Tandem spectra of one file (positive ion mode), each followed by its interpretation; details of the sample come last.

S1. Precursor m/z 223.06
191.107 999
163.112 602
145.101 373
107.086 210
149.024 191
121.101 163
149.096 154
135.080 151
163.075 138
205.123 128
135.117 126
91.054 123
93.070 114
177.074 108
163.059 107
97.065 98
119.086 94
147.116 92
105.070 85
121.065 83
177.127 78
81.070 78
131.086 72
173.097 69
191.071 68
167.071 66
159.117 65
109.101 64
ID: Fragments with one fitting formula: 135.080 C9H11O+, 121.065 C8H9O+, 119.086 C9H11+, 105.070 C8H9+, 97.065 C6H9O+, 93.070 C7H9+, 91.054 C7H7+, 81.070 C6H9+. RT 490 s.

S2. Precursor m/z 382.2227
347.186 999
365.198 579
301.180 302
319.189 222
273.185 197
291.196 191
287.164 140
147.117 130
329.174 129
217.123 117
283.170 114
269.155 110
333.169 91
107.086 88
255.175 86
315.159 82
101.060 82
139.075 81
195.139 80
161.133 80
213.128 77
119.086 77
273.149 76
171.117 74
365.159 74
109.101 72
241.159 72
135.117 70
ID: Fragments with one fitting formula: 171.117 C13H15+, 161.133 C12H17+, 147.117 C11H15+, 135.117 C10H15+, 119.086 C9H11+, 109.101 C8H13+, 107.086 C8H11+, 101.060 C5H9O2+. RT 483 s.

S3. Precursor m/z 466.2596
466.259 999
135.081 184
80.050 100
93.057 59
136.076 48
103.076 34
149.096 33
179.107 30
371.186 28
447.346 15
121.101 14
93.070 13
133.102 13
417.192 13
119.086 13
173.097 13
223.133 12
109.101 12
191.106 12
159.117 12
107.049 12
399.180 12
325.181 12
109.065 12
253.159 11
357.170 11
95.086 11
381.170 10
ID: Fragments with one fitting formula: 159.117 C12H15+, 149.096 C10H13O+, 136.076 C8H10NO+, 135.081 C9H11O+, 133.102 C10H13+, 121.101 C9H13+, 119.086 C9H11+, 109.101 C8H13+, 109.065 C7H9O+, 107.049 C7H7O+, 103.076 C5H11O2+, 95.086 C7H11+, 93.070 C7H9+, 80.050 C5H6N+. RT 504 s.

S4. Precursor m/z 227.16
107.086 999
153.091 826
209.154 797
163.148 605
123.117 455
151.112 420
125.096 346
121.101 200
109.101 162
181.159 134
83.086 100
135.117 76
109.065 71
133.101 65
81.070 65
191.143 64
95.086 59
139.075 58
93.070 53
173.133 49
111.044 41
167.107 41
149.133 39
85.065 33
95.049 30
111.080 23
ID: No confident match or formula. RT 510 s.

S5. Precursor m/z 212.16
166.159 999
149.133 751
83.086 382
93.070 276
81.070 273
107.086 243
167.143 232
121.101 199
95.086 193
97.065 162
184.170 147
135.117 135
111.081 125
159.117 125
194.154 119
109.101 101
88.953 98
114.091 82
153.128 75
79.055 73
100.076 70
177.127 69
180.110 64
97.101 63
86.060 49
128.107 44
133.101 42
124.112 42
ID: Not annotated. RT 497 s.

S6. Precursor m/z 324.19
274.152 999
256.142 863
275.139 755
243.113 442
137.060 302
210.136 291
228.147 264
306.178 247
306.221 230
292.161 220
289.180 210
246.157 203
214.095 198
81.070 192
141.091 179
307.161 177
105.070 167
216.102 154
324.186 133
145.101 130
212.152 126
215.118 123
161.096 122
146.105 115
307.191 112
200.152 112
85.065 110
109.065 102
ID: Fragments with one fitting formula: 145.101 C11H13+, 141.091 C8H13O2+, 109.065 C7H9O+, 105.070 C8H9+, 85.065 C5H9O+, 81.070 C6H9+. RT 499 s.

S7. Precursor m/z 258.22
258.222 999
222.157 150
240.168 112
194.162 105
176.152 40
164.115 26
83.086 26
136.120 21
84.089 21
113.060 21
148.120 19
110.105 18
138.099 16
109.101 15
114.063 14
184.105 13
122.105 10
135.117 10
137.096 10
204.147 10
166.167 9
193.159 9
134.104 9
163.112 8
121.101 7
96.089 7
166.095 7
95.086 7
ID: Fragments with one fitting formula: 135.117 C10H15+, 109.101 C8H13+, 83.086 C6H11+. RT 509 s.

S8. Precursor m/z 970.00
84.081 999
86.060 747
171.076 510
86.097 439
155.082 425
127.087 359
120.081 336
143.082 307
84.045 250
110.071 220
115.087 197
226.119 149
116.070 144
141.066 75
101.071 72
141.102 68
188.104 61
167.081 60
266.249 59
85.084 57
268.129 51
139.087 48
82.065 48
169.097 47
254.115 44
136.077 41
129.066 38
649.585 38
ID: Fragments with one fitting formula: 171.076 C7H11N2O3+, 167.081 C8H11N2O2+, 155.082 C7H11N2O2+, 143.082 C6H11N2O2+, 141.102 C7H13N2O+, 141.066 C6H9N2O2+, 127.087 C6H11N2O+, 120.081 C8H10N+, 116.070 C5H10NO2+, 115.087 C5H11N2O+, 110.071 C5H8N3+, 101.071 C4H9N2O+, 86.097 C5H12N+, 86.060 C4H8NO+, 84.081 C5H10N+, 84.045 C4H6NO+. RT 490 s.

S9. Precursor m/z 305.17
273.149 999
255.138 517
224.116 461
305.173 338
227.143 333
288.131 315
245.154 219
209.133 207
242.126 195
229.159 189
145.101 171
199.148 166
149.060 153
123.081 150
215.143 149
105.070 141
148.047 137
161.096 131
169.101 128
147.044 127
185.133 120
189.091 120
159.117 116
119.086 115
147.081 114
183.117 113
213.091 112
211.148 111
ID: Fragments with one fitting formula: 169.101 C13H13+, 159.117 C12H15+, 145.101 C11H13+, 123.081 C8H11O+, 119.086 C9H11+, 105.070 C8H9+. RT 494 s.

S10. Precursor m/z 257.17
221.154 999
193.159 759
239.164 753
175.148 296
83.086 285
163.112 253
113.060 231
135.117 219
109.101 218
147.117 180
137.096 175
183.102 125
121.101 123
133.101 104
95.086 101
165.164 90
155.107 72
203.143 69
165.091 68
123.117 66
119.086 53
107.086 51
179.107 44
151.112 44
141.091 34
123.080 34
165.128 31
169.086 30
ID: Fragments with one fitting formula: 165.164 C12H21+, 137.096 C9H13O+, 135.117 C10H15+, 123.117 C9H15+, 121.101 C9H13+, 109.101 C8H13+, 107.086 C8H11+, 95.086 C7H11+, 83.086 C6H11+. RT 498 s.

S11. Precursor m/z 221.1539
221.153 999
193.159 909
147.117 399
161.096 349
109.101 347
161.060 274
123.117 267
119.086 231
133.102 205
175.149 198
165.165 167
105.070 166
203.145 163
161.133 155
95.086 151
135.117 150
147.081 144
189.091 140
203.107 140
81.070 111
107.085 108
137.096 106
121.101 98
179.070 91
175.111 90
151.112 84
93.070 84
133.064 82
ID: Fragments with one fitting formula: 161.133 C12H17+, 151.112 C10H15O+, 147.117 C11H15+, 137.096 C9H13O+, 135.117 C10H15+, 133.102 C10H13+, 123.117 C9H15+, 121.101 C9H13+, 119.086 C9H11+, 109.101 C8H13+, 107.085 C8H11+, 105.070 C8H9+, 95.086 C7H11+, 93.070 C7H9+, 81.070 C6H9+. RT 511 s.

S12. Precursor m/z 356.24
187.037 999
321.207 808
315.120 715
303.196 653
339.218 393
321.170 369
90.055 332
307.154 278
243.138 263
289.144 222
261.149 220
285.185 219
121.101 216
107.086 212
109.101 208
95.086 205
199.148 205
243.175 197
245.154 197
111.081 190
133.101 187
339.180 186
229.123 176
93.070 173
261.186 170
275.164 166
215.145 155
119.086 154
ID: Fragments with one fitting formula: 133.101 C10H13+, 121.101 C9H13+, 119.086 C9H11+, 111.081 C7H11O+, 109.101 C8H13+, 107.086 C8H11+, 95.086 C7H11+, 93.070 C7H9+, 90.055 C3H8NO2+. RT 491 s.

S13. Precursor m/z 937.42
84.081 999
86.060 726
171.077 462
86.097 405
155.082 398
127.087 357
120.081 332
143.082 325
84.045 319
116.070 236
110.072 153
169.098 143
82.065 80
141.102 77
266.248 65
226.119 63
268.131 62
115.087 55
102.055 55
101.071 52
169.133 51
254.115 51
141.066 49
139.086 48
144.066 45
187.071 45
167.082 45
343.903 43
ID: Fragments with one fitting formula: 171.077 C7H11N2O3+, 169.098 C8H13N2O2+, 155.082 C7H11N2O2+, 143.082 C6H11N2O2+, 141.102 C7H13N2O+, 127.087 C6H11N2O+, 120.081 C8H10N+, 116.070 C5H10NO2+, 115.087 C5H11N2O+, 110.072 C5H8N3+, 102.055 C4H8NO2+, 101.071 C4H9N2O+, 86.097 C5H12N+, 86.060 C4H8NO+, 84.081 C5H10N+, 84.045 C4H6NO+, 82.065 C5H8N+. RT 478 s.

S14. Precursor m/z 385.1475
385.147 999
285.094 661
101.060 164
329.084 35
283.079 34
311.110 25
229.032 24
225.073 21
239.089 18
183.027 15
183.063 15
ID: Fragments with one fitting formula: 101.060 C5H9O2+. RT 502 s.

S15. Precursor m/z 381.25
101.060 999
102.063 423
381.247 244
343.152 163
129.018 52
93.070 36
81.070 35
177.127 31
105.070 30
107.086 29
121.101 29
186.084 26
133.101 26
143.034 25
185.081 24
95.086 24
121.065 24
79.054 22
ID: Fragments with one fitting formula: 129.018 C5H5O4+, 101.060 C5H9O2+. RT 508 s.

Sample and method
Source given for the study: environmental samples
Mass spectrometer: Q Exactive
Setting: coral reef, Moorea
Material: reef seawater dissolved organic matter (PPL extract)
Extract: solid-phase extraction (PPL)
Title: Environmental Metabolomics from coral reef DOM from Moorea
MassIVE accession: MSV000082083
